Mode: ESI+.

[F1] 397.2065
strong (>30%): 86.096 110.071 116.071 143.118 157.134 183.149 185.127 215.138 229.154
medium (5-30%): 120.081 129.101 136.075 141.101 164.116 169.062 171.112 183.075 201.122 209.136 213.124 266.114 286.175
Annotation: C18H29N4O6+; most likely C18H28N4O6 as [M+H]+. No structure assigned. This scan alone may not settle the call. RT = 190 s.
Fragment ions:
  286.175 C13H24N3O4+ loss of C5H5NO2
  266.114 C12H16N3O4+ loss of C6H13NO2
  229.154 C11H21N2O3+ loss of C7H8N2O3
  215.138 C10H19N2O3+ loss of C8H10N2O3
  213.124 C10H17N2O3+ loss of C8H12N2O3
  201.122 C9H17N2O3+ loss of C9H12N2O3
  185.127 C9H17N2O2+
  183.149 C10H19N2O+
  171.112 C8H15N2O2+
  169.062 C7H9N2O3+
  157.134 C8H17N2O+
  143.118 C7H15N2O+
  141.101 C7H13N2O+
  129.101 C6H13N2O+
  120.081 C8H10N+
  116.071 C5H10NO2+
  110.071 C5H8N3+
  86.096 C5H12N+

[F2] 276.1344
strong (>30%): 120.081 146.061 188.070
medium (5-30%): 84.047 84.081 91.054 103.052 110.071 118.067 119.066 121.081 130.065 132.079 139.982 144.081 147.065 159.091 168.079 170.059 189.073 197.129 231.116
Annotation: [M+H]+ of C14H17N3O3; a weak lead is Alanyl-tryptophan, CC(N)C(=O)NC(Cc1c[nH]c2ccccc12)C(=O)O or something close to it. Class: Carboxylic acids and derivatives. This scan alone may not settle the call. RT = 152 s.
Fragment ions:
  188.070 C11H10NO2+ loss of C3H8N2O
  170.059 C11H8NO+ loss of C3H10N2O2
  159.091 C10H11N2+ loss of C4H7NO3
  146.061 C9H8NO+ loss of C5H10N2O2
  144.081 C10H10N+ loss of C4H8N2O3
  132.079 C9H10N+ loss of C5H8N2O3
  130.065 C9H8N+ loss of C5H10N2O3
  120.081 C8H10N+ loss of C6H8N2O3
  110.071 C5H8N3+ loss of C9H10O3
  103.052 C8H7+ loss of C6H11N3O3
  91.054 C7H7+ loss of C7H11N3O3
  84.081 C5H10N+ loss of C9H8N2O3
Chance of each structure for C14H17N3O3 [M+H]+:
  Alanyl-tryptophan, CC(N)C(=O)NC(Cc1c[nH]c2ccccc12)C(=O)O (62%)
  not listed (38%)

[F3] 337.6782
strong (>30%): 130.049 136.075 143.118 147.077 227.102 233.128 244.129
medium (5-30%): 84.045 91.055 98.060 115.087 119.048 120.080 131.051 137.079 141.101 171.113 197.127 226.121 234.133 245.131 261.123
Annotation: By mass alone: 115.087 C5H11N2O+, 84.045 C4H6NO+. No formula scored well. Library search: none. RT = 179 s

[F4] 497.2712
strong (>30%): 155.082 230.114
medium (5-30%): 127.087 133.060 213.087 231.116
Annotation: [M+H]+ of C22H36N6O7; a weak lead is CCC(C)C(NC(=O)C1CCCN1C(=O)CN)C(=O)N1CCCC1C(=O)NC(CC(N)=O)C(=O)O or something close to it. Class: Polypeptides. RT = 166 s.
Fragment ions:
  230.114 C9H16N3O4+
  155.082 C7H11N2O2+
  133.060 C4H9N2O3+
  127.087 C6H11N2O+
Chance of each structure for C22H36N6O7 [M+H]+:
  CCC(C)C(NC(=O)C1CCCN1C(=O)CN)C(=O)N1CCCC1C(=O)NC(CC(N)=O)C(=O)O (30%)
  CC(C)CC(NC(=O)C1CCCN1C(=O)CN)C(=O)N1CCCC1C(=O)NC(CC(N)=O)C(=O)O (in silico) (10%)
  not listed (60%)

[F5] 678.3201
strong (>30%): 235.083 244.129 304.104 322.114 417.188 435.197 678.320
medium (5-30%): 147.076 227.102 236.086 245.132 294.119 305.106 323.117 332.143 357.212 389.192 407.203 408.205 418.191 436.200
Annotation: Tentative composition C29H44N9O10+. RT = 159 s.
Fragment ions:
  678.320 precursor
  147.076 C5H11N2O3+

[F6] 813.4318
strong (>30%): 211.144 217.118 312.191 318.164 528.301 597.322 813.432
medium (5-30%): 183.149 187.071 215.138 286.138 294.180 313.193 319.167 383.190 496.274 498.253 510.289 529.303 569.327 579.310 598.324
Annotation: C36H61N8O13+; most likely C36H60N8O13 as [M+H]+. No structure assigned. RT = 191 s.
Fragment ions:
  813.432 precursor
  183.149 C10H19N2O+

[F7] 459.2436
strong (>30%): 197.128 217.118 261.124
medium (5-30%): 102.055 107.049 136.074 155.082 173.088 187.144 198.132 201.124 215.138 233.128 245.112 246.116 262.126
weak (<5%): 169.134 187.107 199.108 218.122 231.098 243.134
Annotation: C20H35N4O8+; most likely C20H34N4O8 as [M+H]+. No structure assigned. Class: Polypeptides. This scan alone may not settle the call. RT = 149 s.
Fragment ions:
  243.134 C11H19N2O4+
  233.128 C13H17N2O2+
  231.098 C9H15N2O5+
  217.118 C9H17N2O4+
  215.138 C10H19N2O3+
  201.124 C9H17N2O3+
  199.108 C9H15N2O3+
  197.128 C10H17N2O2+
  187.144 C9H19N2O2+
  187.107 C8H15N2O3+
  169.134 C9H17N2O+
  155.082 C7H11N2O2+
  107.049 C7H7O+
  102.055 C4H8NO2+
Chance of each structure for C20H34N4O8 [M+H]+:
  CCC(C)C(NC(=O)C(N)CCC(=O)O)C(=O)N1CCCC1C(=O)NC(C(=O)O)C(C)O (in silico) (8%)
  CC(C)CC(NC(=O)C(N)CCC(=O)O)C(=O)N1CCCC1C(=O)NC(C(=O)O)C(C)O (in silico) (5%)
  not listed (87%)

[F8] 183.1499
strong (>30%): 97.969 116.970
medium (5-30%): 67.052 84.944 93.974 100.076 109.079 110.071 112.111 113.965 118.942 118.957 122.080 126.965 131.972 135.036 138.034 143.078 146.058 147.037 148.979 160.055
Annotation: Tentative composition C10H19N2O+. May be an in-source fragment. Some main peaks are unassigned, so the spectrum may be mixed. RT = 142 s

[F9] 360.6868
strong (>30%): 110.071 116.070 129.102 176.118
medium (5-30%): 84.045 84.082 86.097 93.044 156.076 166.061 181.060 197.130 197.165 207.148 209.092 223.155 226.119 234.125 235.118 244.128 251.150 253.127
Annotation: By mass alone: 116.070 C5H10NO2+, 86.097 C5H12N+, 84.082 C5H10N+. Possible markers: 84.082 (lysine or pipecolate immonium). No formula scored well. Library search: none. RT = 160 s

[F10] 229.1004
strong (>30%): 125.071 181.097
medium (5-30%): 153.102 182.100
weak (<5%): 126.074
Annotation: [M+H]+ of C10H16N2O2S; a weak lead is cyclo(methionylpropyl), CSCCC1NC(=O)C2CCCN2C1=O or something close to it. RT = 174 s.
Fragment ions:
  181.097 C9H13N2O2+ loss of CH4S
  153.102 C8H13N2O+ loss of C2H4OS
  125.071 C6H9N2O+ loss of C4H8OS
Chance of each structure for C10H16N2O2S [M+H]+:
  cyclo(methionylpropyl), CSCCC1NC(=O)C2CCCN2C1=O (59%)
  not listed (41%)

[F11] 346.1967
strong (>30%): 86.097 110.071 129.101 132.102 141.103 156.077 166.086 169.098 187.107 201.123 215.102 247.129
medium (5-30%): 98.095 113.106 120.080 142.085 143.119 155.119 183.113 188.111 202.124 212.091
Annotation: C15H28N3O6+; most likely C15H27N3O6 as [M+H]+. No structure assigned. RT = 177 s.
Fragment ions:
  247.129 C10H19N2O5+ loss of C5H9NO
  215.102 C9H15N2O4+ loss of C6H13NO2
  212.091 C10H14NO4+ loss of C5H14N2O2
  201.123 C9H17N2O3+ loss of C6H11NO3
  187.107 C8H15N2O3+ loss of C7H13NO3
  183.113 C9H15N2O2+ loss of C6H13NO4
  169.098 C8H13N2O2+ loss of C7H15NO4
  166.086 C9H12NO2+ loss of C6H16N2O4
  156.077 C6H10N3O2+ loss of C9H18O4
  155.119 C8H15N2O+ loss of C7H13NO5
  143.119 C7H15N2O+
  142.085 C7H12NO2+
  141.103 C7H13N2O+
  132.102 C6H14NO2+
  129.101 C6H13N2O+
  120.080 C8H10N+
  113.106 C6H13N2+
  110.071 C5H8N3+
  98.095 C6H12N+
  86.097 C5H12N+
Chance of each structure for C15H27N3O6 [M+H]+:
  Val-Asp-Leu, CC(C)CC(NC(=O)C(CC(=O)O)NC(=O)C(N)C(C)C)C(=O)O (11%)
  not listed (89%)

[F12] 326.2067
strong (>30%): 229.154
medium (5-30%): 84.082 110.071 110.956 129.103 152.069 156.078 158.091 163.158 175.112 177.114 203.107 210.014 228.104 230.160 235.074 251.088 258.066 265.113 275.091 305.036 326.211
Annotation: C16H28N3O4+; most likely C16H27N3O4 as [M+H]+. No structure assigned. This scan alone may not settle the call. RT = 128 s.
Fragment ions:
  326.211 precursor
  229.154 C11H21N2O3+ loss of C5H7NO
  203.107 C13H15O2+ loss of C3H13N3O2
  175.112 C12H15O+ loss of C4H13N3O3
  158.091 C6H12N3O2+ loss of C10H16O2
  156.078 C6H10N3O2+ loss of C10H18O2
  152.069 C8H10NO2+ loss of C8H18N2O2
  129.103 C6H13N2O+ loss of C10H15NO3
  110.071 C5H8N3+
  84.082 C5H10N+
Chance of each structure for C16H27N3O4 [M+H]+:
  Pro-Pro-Ile, CCC(C)C(NC(=O)C1CCCN1C(=O)C1CCCN1)C(=O)O (7%)
  Pro-Ile-Pro, CCC(C)C(NC(=O)C1CCCN1)C(=O)N1CCCC1C(=O)O (3%)
  not listed (90%)

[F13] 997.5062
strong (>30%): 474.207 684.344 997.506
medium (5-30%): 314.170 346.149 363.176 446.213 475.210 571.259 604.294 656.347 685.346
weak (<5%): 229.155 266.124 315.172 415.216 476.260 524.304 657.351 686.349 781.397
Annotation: C46H69N12O13+; most likely C46H68N12O13 as [M+H]+. No structure assigned. RT = 185 s.
Chance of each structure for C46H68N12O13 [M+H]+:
  CC(C)CC(NC(=O)C1CCCN1C(=O)C(CCC(N)=O)NC(=O)C(Cc1cnc[nH]1)NC(=O)C1CCCN1C(=O)C1CCC(=O)N1)C(=O)N1CCCC1C(=O)N1CCCC1C(=O)NC(C(=O)O)C(C)O (in silico) (8%)
  CCC(C)C(NC(=O)C1CCCN1C(=O)C(CCC(N)=O)NC(=O)C(Cc1cnc[nH]1)NC(=O)C1CCCN1C(=O)C1CCC(=O)N1)C(=O)N1CCCC1C(=O)N1CCCC1C(=O)NC(C(=O)O)C(C)O (in silico) (3%)
  not listed (89%)

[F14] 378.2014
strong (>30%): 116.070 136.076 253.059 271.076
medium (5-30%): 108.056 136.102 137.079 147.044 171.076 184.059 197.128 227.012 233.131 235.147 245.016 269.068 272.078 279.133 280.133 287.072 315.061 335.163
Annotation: C19H28N3O5+; most likely C19H27N3O5 as [M+H]+. No structure assigned. Class: Carboxylic acids and derivatives. RT = 136 s.
Fragment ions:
  335.163 C17H23N2O5+ loss of C2H5N
  280.133 C18H18NO2+ loss of CH10N2O3
  279.133 C14H19N2O4+ loss of C5H9NO
  197.128 C10H17N2O2+ loss of C9H11NO3
  184.059 C8H10NO4+ loss of C11H18N2O
  171.076 C7H11N2O3+
  147.044 C9H7O2+
  136.076 C8H10NO+
  116.070 C5H10NO2+
  108.056 C5H6N3+
Chance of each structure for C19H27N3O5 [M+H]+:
  Tyr-Val-Pro, CC(C)C(NC(=O)C(N)Cc1ccc(O)cc1)C(=O)N1CCCC1C(=O)O (20%)
  Val-Tyr-Pro, CC(C)C(N)C(=O)NC(Cc1ccc(O)cc1)C(=O)N1CCCC1C(=O)O (20%)
  not listed (60%)

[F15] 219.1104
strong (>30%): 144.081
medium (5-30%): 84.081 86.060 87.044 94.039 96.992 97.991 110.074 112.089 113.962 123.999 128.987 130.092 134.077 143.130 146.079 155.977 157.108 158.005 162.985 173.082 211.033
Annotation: C12H15N2O2+; most likely C12H14N2O2 as [M+H]+. No structure assigned. This scan alone may not settle the call. RT = 129 s.
Fragment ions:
  144.081 C10H10N+ loss of C2H5NO2
  87.044 C4H7O2+ loss of C8H8N2
  86.060 C4H8NO+ loss of C8H7NO
  84.081 C5H10N+ loss of C7H5NO2

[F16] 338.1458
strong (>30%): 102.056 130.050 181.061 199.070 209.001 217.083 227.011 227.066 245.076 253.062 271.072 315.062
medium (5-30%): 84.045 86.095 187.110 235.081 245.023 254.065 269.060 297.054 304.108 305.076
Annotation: By mass alone: 102.056 C4H8NO2+, 86.095 C5H12N+. Possible markers: 86.095 (leucine or isoleucine immonium). No formula scored well. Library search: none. RT = 151 s

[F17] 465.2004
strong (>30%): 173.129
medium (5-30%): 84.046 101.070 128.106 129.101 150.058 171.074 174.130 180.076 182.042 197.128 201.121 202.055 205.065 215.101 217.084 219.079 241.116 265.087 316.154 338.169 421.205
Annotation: C21H29N4O8+; most likely C21H28N4O8 as [M+H]+. No structure assigned. This scan alone may not settle the call. RT = 131 s.
Fragment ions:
  421.205 C20H29N4O6+ loss of CO2
  205.065 C15H9O+
  202.055 C4H12NO8+
  197.128 C10H17N2O2+
  180.076 C8H10N3O2+
  173.129 C8H17N2O2+
  129.101 C6H13N2O+
  128.106 C7H14NO+
  101.070 C4H9N2O+
  84.046 C4H6NO+

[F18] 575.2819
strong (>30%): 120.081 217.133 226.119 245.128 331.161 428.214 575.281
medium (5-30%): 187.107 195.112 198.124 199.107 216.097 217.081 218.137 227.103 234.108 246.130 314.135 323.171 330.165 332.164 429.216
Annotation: Likely NC(=O)CCC(NC(=O)C1CCCN1C(=O)C1CCCN1C(=O)C(N)Cc1ccccc1)C(=O)NC(CO)C(=O)O or a close isomer (C27H38N6O8, [M+H]+). Class: Polypeptides. RT = 160 s.
Fragment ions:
  575.281 precursor
  245.128 C14H17N2O2+
  234.108 C8H16N3O5+
  226.119 C10H16N3O3+
  217.133 C13H17N2O+
  216.097 C8H14N3O4+
  199.107 C9H15N2O3+
  198.124 C9H16N3O2+
  195.112 C10H15N2O2+
  187.107 C8H15N2O3+
  120.081 C8H10N+
Chance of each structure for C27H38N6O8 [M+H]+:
  NC(=O)CCC(NC(=O)C1CCCN1C(=O)C1CCCN1C(=O)C(N)Cc1ccccc1)C(=O)NC(CO)C(=O)O (75%)
  not listed (25%)

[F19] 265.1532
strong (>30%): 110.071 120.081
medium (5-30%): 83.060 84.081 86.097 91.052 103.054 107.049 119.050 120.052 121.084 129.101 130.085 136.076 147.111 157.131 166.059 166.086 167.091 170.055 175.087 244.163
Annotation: Tentative composition C14H21N2O3+. Class: Carboxylic acids and derivatives. RT = 163 s.
Fragment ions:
  175.087 C10H11N2O+ loss of C4H10O2
  166.086 C9H12NO2+ loss of C5H9NO
  147.111 C6H15N2O2+ loss of C8H6O
  136.076 C8H10NO+ loss of C6H11NO2
  130.085 C6H12NO2+ loss of C8H9NO
  129.101 C6H13N2O+ loss of C8H8O2
  120.081 C8H10N+ loss of C6H11NO3
  119.050 C8H7O+ loss of C6H14N2O2
  107.049 C7H7O+ loss of C7H14N2O2
  103.054 C8H7+ loss of C6H14N2O3
  91.052 C7H7+ loss of C7H14N2O3
  86.097 C5H12N+ loss of C9H9NO3
  84.081 C5H10N+ loss of C9H11NO3
  83.060 C4H7N2+ loss of C10H14O3

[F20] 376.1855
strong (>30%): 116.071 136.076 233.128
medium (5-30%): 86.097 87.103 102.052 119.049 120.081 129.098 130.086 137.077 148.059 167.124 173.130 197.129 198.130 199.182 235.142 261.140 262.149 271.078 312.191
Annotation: [M+H]+ of C19H25N3O5; a weak lead is Pro-Tyr-Pro, O=C(NC(Cc1ccc(O)cc1)C(=O)N1CCCC1C(=O)O)C1CCCN1 or something close to it. This scan alone may not settle the call. RT = 129 s.
Fragment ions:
  261.140 C18H17N2+ loss of CH9NO5
  233.128 C13H17N2O2+ loss of C6H9NO3
  197.129 C10H17N2O2+ loss of C9H9NO3
  173.130 C8H17N2O2+
  148.059 C5H10NO4+
  136.076 C8H10NO+
  130.086 C6H12NO2+
  120.081 C8H10N+
  119.049 C8H7O+
  116.071 C5H10NO2+
  86.097 C5H12N+
Chance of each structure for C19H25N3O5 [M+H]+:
  Pro-Tyr-Pro, O=C(NC(Cc1ccc(O)cc1)C(=O)N1CCCC1C(=O)O)C1CCCN1 (55%)
  Tyr-Pro-Pro, NC(Cc1ccc(O)cc1)C(=O)N1CCCC1C(=O)N1CCCC1C(=O)O (6%)
  not listed (39%)

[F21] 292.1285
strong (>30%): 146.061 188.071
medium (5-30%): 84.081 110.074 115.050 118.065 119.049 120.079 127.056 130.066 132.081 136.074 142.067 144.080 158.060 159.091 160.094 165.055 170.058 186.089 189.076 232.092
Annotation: [M+H]+ of C14H17N3O4; a weak lead is NC(CO)C(=O)NC(Cc1c[nH]c2ccccc12)C(=O)O or something close to it. Class: Carboxylic acids and derivatives. RT = 126 s.
Fragment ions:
  188.071 C11H10NO2+ loss of C3H8N2O2
  165.055 C9H9O3+ loss of C5H9N3O
  159.091 C10H11N2+ loss of C4H7NO4
  158.060 C10H8NO+ loss of C4H10N2O3
  146.061 C9H8NO+ loss of C5H10N2O3
  144.080 C10H10N+ loss of C4H8N2O4
  142.067 C10H8N+ loss of C4H10N2O4
  136.074 C8H10NO+ loss of C6H8N2O3
  132.081 C9H10N+ loss of C5H8N2O4
  130.066 C9H8N+ loss of C5H10N2O4
  120.079 C8H10N+ loss of C6H8N2O4
  119.049 C8H7O+ loss of C6H11N3O3
  118.065 C8H8N+ loss of C6H10N2O4
  115.050 C4H7N2O2+ loss of C10H11NO2
  84.081 C5H10N+
Chance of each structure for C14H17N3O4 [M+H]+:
  NC(CO)C(=O)NC(Cc1c[nH]c2ccccc12)C(=O)O (64%)
  not listed (36%)

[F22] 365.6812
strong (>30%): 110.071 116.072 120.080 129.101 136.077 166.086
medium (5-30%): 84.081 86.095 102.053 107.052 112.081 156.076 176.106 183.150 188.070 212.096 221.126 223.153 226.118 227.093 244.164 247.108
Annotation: By mass alone: 116.072 C5H10NO2+, 86.095 C5H12N+, 84.081 C5H10N+. Possible markers: 86.095 (leucine or isoleucine immonium), 84.081 (lysine or pipecolate immonium). No formula scored well. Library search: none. RT = 191 s

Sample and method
Source given for the study: environmental samples
Instrument: maXis
Preparation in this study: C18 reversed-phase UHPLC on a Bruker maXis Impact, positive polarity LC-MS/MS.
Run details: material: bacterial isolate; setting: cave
Data set: Cave Bacteria Metabolic Profiling
Tags: Cave Bacteria
